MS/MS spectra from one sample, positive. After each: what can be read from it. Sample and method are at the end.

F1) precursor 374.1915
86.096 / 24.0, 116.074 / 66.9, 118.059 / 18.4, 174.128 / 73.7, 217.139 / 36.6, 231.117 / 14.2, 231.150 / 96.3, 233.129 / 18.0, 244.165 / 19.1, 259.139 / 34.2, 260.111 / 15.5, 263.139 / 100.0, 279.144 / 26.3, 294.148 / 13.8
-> By mass alone: 86.096 C5H12N+. Possible markers: 86.096 (leucine or isoleucine immonium). Observed at 225 s.

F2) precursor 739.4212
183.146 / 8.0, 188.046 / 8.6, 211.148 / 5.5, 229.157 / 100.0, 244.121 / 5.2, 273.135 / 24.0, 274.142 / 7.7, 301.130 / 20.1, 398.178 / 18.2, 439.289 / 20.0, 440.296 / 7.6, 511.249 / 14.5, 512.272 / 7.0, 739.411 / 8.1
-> Ion formula probably C37H55N8O8+. This scan alone may not settle the call. Estimated probability 0.69. Observed at 289 s.

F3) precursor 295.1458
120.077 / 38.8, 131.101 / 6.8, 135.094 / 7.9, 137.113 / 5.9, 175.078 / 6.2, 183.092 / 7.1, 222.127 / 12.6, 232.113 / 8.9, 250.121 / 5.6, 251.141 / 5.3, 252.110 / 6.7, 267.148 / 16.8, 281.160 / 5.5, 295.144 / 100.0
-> Ion formula probably C18H19N2O2+. This scan alone may not settle the call. Observed at 217 s.

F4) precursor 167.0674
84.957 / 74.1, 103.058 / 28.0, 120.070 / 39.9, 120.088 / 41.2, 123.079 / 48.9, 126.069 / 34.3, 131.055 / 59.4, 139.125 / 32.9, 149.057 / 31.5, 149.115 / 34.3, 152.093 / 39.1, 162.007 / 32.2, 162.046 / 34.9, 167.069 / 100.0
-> Losses from the precursor: H2O to 149.057, CO2 to 123.079. Observed at 316 s.

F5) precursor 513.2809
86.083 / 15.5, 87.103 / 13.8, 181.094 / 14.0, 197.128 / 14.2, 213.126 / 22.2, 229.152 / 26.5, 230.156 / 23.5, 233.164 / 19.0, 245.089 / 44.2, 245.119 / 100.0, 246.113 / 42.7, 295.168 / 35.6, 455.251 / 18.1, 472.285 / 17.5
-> Unassigned. Observed at 273 s.

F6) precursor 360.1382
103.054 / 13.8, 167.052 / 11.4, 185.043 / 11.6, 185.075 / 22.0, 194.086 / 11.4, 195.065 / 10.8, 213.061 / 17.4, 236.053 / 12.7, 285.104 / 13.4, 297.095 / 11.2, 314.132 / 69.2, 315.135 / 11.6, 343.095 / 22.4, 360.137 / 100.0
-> Tentative formulas, best first: C18H22N3O3S+ (score 0.72, explains 80%). If right, neutral C18H21N3O3S, [M+H]+. Under C18H22N3O3S+: fragments: 314.132 C17H20N3OS+, 285.104 C16H17N2OS+, 236.053 C15H10NS+, 185.075 C8H13N2OS+, 185.043 C12H9S+, 103.054 C8H7+. Losses from the precursor: CH2O2 to 314.132, C2H5NO2 to 285.104. Observed at 315 s.

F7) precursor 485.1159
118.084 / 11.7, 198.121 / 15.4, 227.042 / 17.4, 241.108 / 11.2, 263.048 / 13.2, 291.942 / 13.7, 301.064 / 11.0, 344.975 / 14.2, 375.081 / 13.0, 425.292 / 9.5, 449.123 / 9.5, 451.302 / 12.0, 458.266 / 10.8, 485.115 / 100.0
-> Ion formula probably C23H21F3N2NaO3S+. This ion alone may not settle the call. Estimated probability 0.57. Observed at 425 s.

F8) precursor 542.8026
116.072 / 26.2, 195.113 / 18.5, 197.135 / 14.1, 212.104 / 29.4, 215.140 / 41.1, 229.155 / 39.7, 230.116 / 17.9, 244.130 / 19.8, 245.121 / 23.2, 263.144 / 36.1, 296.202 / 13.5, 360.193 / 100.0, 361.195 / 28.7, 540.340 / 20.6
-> By mass alone: 116.072 C5H10NO2+. Observed at 205 s.

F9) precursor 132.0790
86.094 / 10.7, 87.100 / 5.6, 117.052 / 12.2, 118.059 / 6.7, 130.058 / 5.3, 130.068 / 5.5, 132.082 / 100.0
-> The ion is C9H10N+. This scan alone may not settle the call. Observed at 68 s.

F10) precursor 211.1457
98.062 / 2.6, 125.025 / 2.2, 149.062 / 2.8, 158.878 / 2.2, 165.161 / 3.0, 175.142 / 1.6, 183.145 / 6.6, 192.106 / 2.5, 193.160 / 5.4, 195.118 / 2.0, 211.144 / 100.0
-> Ion formula probably C11H19N2O2+. This scan alone may not settle the call. Observed at 316 s.

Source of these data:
Source: Staphylococcus saprophyticus
Acquired on: maXis
Preparation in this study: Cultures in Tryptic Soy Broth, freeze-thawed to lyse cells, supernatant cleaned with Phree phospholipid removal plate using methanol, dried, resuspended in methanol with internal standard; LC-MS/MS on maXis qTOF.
This injection: setting: healthy human skin isolate; extract: methanol; medium: Tryptic Soy Broth; material: bacterial culture supernatant extract
Dataset: Staphylococcus healthy skin isolates
